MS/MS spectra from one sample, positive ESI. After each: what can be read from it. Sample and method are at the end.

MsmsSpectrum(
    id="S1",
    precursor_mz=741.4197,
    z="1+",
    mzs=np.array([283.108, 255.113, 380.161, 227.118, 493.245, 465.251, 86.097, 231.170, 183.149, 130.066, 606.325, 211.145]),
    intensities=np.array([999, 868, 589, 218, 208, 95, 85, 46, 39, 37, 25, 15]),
    assignment=["C16H15N2O3+", "C15H15N2O2+", "C21H22N3O4+", "C14H15N2O+", "", "", "C5H12N+", "C11H23N2O3+", "", "", "", ""]
)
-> Tentative composition C38H57N6O9+. Another ion of the same compound would help confirm this. tR 4.0 min.

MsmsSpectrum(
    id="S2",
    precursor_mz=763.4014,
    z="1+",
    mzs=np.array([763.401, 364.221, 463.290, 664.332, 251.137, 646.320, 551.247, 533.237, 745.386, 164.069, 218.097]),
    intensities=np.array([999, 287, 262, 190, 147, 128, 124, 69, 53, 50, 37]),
    assignment=["C38H56N6NaO9+ (precursor)", "", "", "", "C11H20N2NaO3+", "C33H45N5NaO7+ loss of C5H11NO2", "", "", "", "C7H11NNaO2+", "C16H12N+"]
)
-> C38H56N6NaO9+; most likely C38H56N6O9 as [M+Na]+. No structure assigned. tR 4.0 min.

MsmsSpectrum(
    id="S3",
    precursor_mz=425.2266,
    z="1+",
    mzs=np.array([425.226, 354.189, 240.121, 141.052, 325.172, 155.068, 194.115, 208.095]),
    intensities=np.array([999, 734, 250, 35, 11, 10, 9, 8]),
    assignment=["C19H34N2NaO7+ (precursor)", "C16H29NNaO6+ loss of C3H5NO", "C10H19NNaO4+ loss of C9H15NO3", "C5H10NaO3+", "", "", "", ""]
)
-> C19H34N2NaO7+; most likely C19H34N2O7 as [M+Na]+. No structure assigned. Likely class: Peptidomimetics. tR 4.0 min.
Candidates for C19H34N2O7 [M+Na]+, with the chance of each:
  CC(C)CC(OC(=O)C(NC(=O)C(O)C(C)C)C(C)C)C(=O)NC(C)C(=O)O 35%
  other 65%

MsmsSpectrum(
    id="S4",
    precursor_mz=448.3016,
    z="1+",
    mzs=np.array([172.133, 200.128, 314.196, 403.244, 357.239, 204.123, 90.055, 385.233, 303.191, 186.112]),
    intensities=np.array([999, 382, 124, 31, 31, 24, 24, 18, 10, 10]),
    assignment=["C9H18NO2+", "C10H18NO3+", "C16H28NO5+ loss of C5H14N2O2", "", "", "", "", "", "", ""]
)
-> C21H42N3O7+; most likely C21H38N2O7 as [M+NH4]+. No structure assigned. tR 4.1 min.

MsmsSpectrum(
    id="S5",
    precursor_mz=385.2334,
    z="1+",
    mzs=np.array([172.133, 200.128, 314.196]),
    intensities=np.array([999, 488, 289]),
    assignment=["C9H18NO2+", "C10H18NO3+ loss of C9H15NO3", "C16H28NO5+ loss of C3H5NO"]
)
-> C19H33N2O6+; most likely C19H32N2O6 as [M+H]+. No structure assigned. Likely class: Peptidomimetics. tR 4.1 min.

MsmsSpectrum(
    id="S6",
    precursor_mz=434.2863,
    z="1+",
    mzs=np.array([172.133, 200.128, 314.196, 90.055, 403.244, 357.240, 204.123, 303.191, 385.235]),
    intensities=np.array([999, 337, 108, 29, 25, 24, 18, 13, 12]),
    assignment=["C9H18NO2+", "C10H18NO3+", "C16H28NO5+ loss of C4H12N2O2", "", "", "", "", "", ""]
)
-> C20H40N3O7+; most likely C20H36N2O7 as [M+NH4]+. No structure assigned. tR 4.1 min.

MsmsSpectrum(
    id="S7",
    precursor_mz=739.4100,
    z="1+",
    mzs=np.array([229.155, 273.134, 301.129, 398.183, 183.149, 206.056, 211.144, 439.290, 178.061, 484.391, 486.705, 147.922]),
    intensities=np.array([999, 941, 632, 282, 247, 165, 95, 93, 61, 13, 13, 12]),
    assignment=["C11H21N2O3+", "", "", "C20H24N5O4+", "C10H19N2O+", "C9H8N3O3+", "C11H19N2O2+", "", "C8H8N3O2+", "", "", ""]
)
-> C37H55N8O8+; most likely C37H54N8O8 as [M+H]+. No structure assigned. tR 4.1 min.

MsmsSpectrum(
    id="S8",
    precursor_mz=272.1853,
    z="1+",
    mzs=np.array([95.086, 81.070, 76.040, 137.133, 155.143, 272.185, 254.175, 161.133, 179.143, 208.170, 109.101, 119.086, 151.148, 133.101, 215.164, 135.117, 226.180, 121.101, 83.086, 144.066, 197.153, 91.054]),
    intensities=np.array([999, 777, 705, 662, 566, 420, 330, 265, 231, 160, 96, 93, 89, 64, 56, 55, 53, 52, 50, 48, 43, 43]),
    assignment=["C7H11+ loss of C7H15NO4", "C6H9+ loss of C8H17NO4", "C2H6NO2+ loss of C12H20O2", "C10H17+ loss of C4H9NO4", "C10H19O+ loss of C4H7NO3", "C14H26NO4+ (precursor)", "C14H24NO3+ loss of H2O", "C12H17+ loss of C2H9NO4", "C12H19O+ loss of C2H7NO3", "C13H22NO+ loss of CH2O2 + H2O", "C8H13+ loss of C6H13NO4", "C9H11+ loss of C5H15NO4", "C11H19+ loss of C3H7NO4", "C10H13+ loss of C4H13NO4", "C12H23O3+ loss of C2H3NO", "C10H15+ loss of C4H11NO4", "C13H24NO2+ loss of CH2O2", "C9H13+ loss of C5H13NO4", "C6H11+ loss of C8H15NO4", "C6H10NO3+ loss of C8H16O", "C12H21O2+ loss of C2H5NO2", "C7H7+ loss of C7H19NO4"]
)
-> A weak lead: FA 12:1;O amide of glycine, C14H25NO4, [M+H]+. tR 4.1 min.

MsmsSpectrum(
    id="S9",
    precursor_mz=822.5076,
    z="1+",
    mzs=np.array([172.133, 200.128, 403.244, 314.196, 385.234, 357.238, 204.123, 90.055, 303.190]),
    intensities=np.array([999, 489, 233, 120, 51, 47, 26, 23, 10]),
    assignment=["C9H18NO2+", "C10H18NO3+", "", "C16H28NO5+", "C19H33N2O6+", "C18H33N2O5+", "", "", ""]
)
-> Tentative composition C38H72N5O14+. Another ion of the same compound would help confirm this. tR 4.1 min.

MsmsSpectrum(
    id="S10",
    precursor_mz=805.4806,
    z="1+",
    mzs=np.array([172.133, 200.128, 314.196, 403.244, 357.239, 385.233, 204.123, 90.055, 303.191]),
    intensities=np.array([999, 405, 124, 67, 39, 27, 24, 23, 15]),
    assignment=["C9H18NO2+", "C10H18NO3+", "C16H28NO5+", "C19H35N2O7+", "", "", "", "", ""]
)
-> Tentative composition C38H69N4O14+. tR 4.1 min.
Candidates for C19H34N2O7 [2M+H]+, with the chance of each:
  CC(C)CC(OC(=O)C(NC(=O)C(O)C(C)C)C(C)C)C(=O)NC(C)C(=O)O 19%
  other 81%

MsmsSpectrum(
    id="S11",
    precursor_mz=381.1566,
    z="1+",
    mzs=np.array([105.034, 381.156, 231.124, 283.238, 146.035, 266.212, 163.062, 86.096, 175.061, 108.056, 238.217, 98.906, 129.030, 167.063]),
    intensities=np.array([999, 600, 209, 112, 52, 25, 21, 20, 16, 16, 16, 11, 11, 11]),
    assignment=["C7H5O+", "C20H21N4O4+ (precursor)", "C12H15N4O+ loss of C8H6O3", "", "C7H4N3O+", "", "", "", "", "", "", "", "", ""]
)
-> Tentative composition C20H21N4O4+. tR 4.2 min.
Candidates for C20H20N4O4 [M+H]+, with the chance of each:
  CCC(C)C(C(=O)O)N(C(=O)c1ccccc1)C(=O)c1cccc(N=[N+]=[N-])c1 (in silico) 12%
  other 88%

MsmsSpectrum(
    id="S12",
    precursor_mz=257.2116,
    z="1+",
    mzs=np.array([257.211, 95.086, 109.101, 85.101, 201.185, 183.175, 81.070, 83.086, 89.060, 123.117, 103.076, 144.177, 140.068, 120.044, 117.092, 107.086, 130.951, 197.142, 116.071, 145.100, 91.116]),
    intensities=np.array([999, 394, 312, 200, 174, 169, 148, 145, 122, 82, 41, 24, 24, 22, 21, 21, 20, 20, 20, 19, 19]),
    assignment=["C15H29O3+ (precursor)", "C7H11+ loss of C8H18O3", "C8H13+ loss of C7H16O3", "C6H13+ loss of C9H16O3", "C12H25O2+ loss of C3H4O", "C12H23O+ loss of C3H6O2", "C6H9+ loss of C9H20O3", "C6H11+ loss of C9H18O3", "", "C9H15+ loss of C6H14O3", "C5H11O2+ loss of C10H18O", "", "", "", "C6H13O2+ loss of C9H16O", "C8H11+ loss of C7H18O3", "", "", "", "", ""]
)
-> Likely the lipid MG 12:0 (C15H30O4, [M+H-H2O]+). tR 4.2 min.

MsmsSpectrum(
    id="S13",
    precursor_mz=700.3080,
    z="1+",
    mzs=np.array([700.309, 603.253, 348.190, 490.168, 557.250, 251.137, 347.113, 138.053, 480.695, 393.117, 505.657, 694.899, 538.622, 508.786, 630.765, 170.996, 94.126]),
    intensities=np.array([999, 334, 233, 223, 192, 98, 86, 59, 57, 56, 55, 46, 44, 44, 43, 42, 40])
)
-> Candidate ion formulas, none certain: C35H46N3O12+ (score 0.11, explains 64%). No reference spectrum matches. tR 4.2 min.

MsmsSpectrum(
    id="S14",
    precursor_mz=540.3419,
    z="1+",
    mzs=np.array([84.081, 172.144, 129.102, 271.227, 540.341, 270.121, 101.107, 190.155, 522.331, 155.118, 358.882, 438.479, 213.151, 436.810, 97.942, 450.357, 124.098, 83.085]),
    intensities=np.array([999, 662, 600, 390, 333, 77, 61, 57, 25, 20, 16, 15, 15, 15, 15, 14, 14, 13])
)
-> Small ions: 172.144 C8H18N3O+, 129.102 C6H13N2O+, 101.107 C5H13N2+, 84.081 C5H10N+. Possible markers: 84.081 (lysine or pipecolate immonium). Candidate ion formulas, none certain: C29H47N3NaO5+ (score 0.16, explains 91%). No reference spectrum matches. tR 4.2 min.

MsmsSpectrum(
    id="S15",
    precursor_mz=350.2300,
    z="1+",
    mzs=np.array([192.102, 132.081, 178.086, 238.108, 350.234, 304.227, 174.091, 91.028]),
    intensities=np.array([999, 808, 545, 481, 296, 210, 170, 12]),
    assignment=["C11H14NO2+ loss of C7H19NaO2", "C9H10N+", "C10H12NO2+ loss of C8H21NaO2", "", "C18H33NNaO4+ (precursor)", "", "C11H12NO+ loss of C7H21NaO3", ""]
)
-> C18H33NNaO4+; most likely C18H33NO4 as [M+Na]+. No structure assigned. Another ion of the same compound would help confirm this. tR 4.2 min.

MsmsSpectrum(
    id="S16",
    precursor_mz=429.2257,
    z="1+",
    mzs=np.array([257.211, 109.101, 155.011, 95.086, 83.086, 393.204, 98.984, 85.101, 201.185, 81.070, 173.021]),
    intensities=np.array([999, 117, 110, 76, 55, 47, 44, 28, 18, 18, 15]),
    assignment=["C15H29O3+ loss of C3H9O6P", "C8H13+", "C3H8O5P+", "C7H11+", "C6H11+", "C18H34O7P+ loss of 2 H2O", "H4O4P+", "", "", "", ""]
)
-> A weak lead: LPG 12:0, C18H37O9P, [M+H]+. tR 4.2 min.

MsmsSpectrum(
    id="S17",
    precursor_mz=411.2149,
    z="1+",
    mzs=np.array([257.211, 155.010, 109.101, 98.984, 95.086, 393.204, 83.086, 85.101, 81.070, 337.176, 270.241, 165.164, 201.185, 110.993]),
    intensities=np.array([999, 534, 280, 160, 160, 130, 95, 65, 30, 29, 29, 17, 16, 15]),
    assignment=["C15H29O3+ loss of C3H7O5P", "C3H8O5P+", "C8H13+", "H4O4P+", "C7H11+", "C18H34O7P+ loss of H2O", "C6H11+", "C6H13+", "", "", "", "", "", ""]
)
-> A weak lead: LPG 12:0, C18H37O9P, [M+H-H2O]+. tR 4.2 min.

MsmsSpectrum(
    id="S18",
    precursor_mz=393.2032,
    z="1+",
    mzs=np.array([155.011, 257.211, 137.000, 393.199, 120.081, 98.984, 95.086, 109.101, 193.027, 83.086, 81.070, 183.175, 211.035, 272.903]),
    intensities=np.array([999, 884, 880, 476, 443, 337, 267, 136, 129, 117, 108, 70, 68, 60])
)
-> Small ions: 120.081 C8H10N+, 109.101 C8H13+, 95.086 C7H11+, 83.086 C6H11+, 81.070 C6H9+. Possible markers: 120.081 (phenylalanine immonium). No confident formula. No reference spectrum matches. tR 4.3 min.

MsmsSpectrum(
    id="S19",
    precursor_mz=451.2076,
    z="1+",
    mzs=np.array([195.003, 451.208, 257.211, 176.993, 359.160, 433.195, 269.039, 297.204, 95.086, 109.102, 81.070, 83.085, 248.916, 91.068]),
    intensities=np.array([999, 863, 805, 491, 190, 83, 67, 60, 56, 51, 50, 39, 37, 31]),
    assignment=["C3H9NaO6P+", "C18H37NaO9P+ (precursor)", "C15H29O3+ loss of C3H8NaO6P", "C3H7NaO5P+", "C15H29NaO6P+ loss of C3H8O3", "C18H35NaO8P+ loss of H2O", "C6H15NaO8P+ loss of C12H22O", "C15H30NaO4+ loss of C3H7O5P", "C7H11+", "C8H13+", "C6H9+", "", "", ""]
)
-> A weak lead: LPG 12:0, C18H37O9P, [M+Na]+. tR 4.3 min.

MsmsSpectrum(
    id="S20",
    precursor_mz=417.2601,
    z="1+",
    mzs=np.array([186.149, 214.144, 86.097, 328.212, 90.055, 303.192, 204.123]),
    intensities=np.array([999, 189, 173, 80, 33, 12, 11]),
    assignment=["C10H20NO2+", "C11H20NO3+", "C5H12N+", "C17H30NO5+ loss of C3H7NO2", "", "", ""]
)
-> C20H37N2O7+; most likely C20H36N2O7 as [M+H]+. No structure assigned. Likely class: Peptidomimetics. tR 4.4 min.

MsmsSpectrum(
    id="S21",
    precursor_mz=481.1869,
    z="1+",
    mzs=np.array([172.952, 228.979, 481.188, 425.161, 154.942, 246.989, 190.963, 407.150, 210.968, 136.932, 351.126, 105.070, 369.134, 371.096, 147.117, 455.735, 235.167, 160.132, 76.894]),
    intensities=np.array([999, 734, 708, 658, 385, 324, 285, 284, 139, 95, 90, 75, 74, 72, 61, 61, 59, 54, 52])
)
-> Small ions: 147.117 C11H15+, 105.070 C8H9+. No confident formula. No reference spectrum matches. tR 4.4 min.

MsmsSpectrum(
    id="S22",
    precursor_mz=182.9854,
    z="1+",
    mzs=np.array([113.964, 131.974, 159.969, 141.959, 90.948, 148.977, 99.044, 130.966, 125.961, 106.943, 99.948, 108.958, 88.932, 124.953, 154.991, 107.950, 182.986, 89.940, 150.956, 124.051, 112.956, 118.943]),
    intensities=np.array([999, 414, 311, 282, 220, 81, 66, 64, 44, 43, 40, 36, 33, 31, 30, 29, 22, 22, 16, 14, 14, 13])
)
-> Reads as inorganic or metal-containing ion. tR 4.4 min.

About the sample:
Sample origin: Bacillus cereus
Acquired on: Q Exactive
Study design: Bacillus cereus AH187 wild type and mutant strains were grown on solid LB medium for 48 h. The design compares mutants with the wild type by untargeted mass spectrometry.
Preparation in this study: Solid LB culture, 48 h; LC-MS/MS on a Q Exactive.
Strain: AH187
Medium: LB agar
Time: 48 h
Study: Baccereus
Tags: Bacillus cereus mutants
MassIVE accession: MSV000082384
